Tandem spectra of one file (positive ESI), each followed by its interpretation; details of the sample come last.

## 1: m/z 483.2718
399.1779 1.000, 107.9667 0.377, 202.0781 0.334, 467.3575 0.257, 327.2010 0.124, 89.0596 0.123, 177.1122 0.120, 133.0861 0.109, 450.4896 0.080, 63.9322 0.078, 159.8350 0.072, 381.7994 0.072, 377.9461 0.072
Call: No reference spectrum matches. Formula: undetermined. tR 20.7 min. Energy setting: 23.

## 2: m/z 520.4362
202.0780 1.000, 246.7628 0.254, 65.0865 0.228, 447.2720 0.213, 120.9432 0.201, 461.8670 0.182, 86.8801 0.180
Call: Ion formula probably C32H58NO4+. A better scan would help confirm this. Some main peaks are unassigned, so the spectrum may be mixed. The spectrum may be mixed. tR 20.7 min. Energy setting: 23.

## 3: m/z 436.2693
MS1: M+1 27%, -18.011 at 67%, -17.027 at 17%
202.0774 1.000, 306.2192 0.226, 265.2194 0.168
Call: Ion formula probably C24H38NO6+. (p = 0.62). tR 20.8 min. Energy setting: 23.
Peaks: m/z 306.2192 C19H30O3+•

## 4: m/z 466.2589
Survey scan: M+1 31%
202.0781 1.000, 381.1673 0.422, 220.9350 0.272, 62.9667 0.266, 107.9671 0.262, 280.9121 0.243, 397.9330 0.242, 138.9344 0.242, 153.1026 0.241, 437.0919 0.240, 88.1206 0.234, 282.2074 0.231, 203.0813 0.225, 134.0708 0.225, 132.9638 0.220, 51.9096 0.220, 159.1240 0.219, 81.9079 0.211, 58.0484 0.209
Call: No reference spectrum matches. Formula: undetermined. tR 20.7 min. Energy setting: 23.

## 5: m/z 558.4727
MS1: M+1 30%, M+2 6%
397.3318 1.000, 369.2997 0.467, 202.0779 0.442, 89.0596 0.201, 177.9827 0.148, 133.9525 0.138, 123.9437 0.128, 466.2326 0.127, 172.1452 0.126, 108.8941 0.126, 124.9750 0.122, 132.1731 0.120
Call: Likely formula C32H60O6 ([M+NH4]+, ion C32H64NO6+). (p = 0.95). tR 20.7 min. Energy setting: 23.
Candidates for C32H60O6 [M+NH4]+, with the chance of each: 2,2-bis(octanoyloxymethyl)butyl decanoate, CCCCCCCCCC(=O)OCC(CC)(COC(=O)CCCCCCC)COC(=O)CCCCCCC: 0.08 | other: 0.92
Peaks: m/z 397.3318 C24H45O4+ | m/z 369.2997 C22H41O4+

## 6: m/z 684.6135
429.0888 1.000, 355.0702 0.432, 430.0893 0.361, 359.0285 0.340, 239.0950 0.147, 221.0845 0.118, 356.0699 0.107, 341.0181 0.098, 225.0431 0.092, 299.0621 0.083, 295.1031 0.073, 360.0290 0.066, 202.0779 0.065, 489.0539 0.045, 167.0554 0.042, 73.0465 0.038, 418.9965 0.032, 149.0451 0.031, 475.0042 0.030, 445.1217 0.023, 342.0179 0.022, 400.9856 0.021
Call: Likely siloxane background ion. (p = 0.95) The spectrum may be mixed. tR 20.7 min. Energy setting: 23.

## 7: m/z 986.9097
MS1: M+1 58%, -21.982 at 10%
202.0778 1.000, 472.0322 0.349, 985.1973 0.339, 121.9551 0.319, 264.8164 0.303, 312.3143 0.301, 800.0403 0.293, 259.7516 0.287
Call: Ion formula probably C63H120NO6+. A better scan would help confirm this. Some main peaks are unassigned, so the spectrum may be mixed. tR 20.8 min. Energy setting: 23.

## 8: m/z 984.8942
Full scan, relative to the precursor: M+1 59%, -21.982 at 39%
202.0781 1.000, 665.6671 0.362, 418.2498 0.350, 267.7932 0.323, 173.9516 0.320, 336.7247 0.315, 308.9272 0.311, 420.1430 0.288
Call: Ion formula probably C63H118NO6+. tR 20.8 min. Energy setting: 23.

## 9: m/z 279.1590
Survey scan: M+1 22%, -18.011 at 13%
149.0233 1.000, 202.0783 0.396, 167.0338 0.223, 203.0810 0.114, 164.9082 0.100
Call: Likely formula C16H22O4 ([M+H]+, ion C16H23O4+). Class: Benzene and substituted derivatives. (p = 0.86). tR 20.7 min. Energy setting: 23.
Candidates for C16H22O4 [M+H]+, with the chance of each: Diisobutyl phthalate, CC(C)COC(=O)c1ccccc1C(=O)OCC(C)C: 0.30 | Octyl hydrogen phthalate, CCCCCCCCOC(=O)c1ccccc1C(=O)O: 0.05 | Dibutyl phthalate, CCCCOC(=O)c1ccccc1C(=O)OCCCC: 0.04 | other: 0.61
Peaks: m/z 167.0338 C8H7O4+ | m/z 149.0233 C8H5O3+

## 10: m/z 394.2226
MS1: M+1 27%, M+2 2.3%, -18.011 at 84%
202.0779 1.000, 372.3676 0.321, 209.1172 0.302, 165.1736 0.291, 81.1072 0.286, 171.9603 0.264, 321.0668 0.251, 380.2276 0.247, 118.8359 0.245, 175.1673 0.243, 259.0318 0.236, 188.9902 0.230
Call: Ion formula probably C21H32NO6+. A better scan would help confirm this. tR 20.8 min. Energy setting: 23.

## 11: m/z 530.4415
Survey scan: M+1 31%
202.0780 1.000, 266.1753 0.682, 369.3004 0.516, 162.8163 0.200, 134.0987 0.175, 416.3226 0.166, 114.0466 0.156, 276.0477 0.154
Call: Ion formula probably C30H60NO6+. tR 20.7 min. Energy setting: 23.

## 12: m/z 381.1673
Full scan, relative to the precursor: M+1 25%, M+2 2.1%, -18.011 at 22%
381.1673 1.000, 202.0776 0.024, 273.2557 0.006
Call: Ion formula probably C21H26NaO5+. This ion alone may not settle the call. (p = 0.80). tR 20.7 min. Energy setting: 23.

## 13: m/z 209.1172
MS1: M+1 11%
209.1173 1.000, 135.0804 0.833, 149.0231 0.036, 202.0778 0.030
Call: Likely formula C12H16O3 ([M+H]+, ion C12H17O3+). (p = 0.80). tR 20.7 min. Energy setting: 23.
Peaks: m/z 209.1173 C12H17O3+ (precursor) | m/z 135.0804 C9H11O+ loss of C3H6O2

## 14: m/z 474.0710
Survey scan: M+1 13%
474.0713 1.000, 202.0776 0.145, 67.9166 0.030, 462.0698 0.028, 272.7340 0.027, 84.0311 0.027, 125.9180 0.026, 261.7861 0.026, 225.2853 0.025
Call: [M+H]+ of C20H13F6N3O2S; best candidate, uncertain: Monepantel, CC(C#N)(COc1cc(C#N)ccc1C(F)(F)F)NC(=O)c1ccc(SC(F)(F)F)cc1. (p = 0.53). tR 20.7 min. Energy setting: 23.

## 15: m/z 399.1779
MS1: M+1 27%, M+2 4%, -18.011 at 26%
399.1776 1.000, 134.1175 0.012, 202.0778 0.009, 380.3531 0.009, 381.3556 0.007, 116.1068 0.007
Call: Ion formula probably C21H28NaO6+. This ion alone may not settle the call. tR 20.7 min. Energy setting: 23.

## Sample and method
Species: Homo sapiens
Mass spectrometer: Thermo Orbitrap Exploris 240
Treatment: HCMV infection (TB40/E-GFP)
Strain: HFF-hTERT fibroblasts
Material: cultured fibroblast cells
Time: 24 hours post infection
Run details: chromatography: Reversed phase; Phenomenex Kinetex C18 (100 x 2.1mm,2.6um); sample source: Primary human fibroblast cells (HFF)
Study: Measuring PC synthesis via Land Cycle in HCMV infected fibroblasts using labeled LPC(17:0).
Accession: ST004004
